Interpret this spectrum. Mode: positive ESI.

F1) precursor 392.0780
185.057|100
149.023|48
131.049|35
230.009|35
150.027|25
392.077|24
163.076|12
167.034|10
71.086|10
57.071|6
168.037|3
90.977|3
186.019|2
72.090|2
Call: No confident formula. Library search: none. Observed at 11.6 min.

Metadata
Organism: Piper auritum
MS platform: Q Exactive
This injection: material: leaf
Dataset: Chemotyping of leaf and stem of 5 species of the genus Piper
Keywords: piper
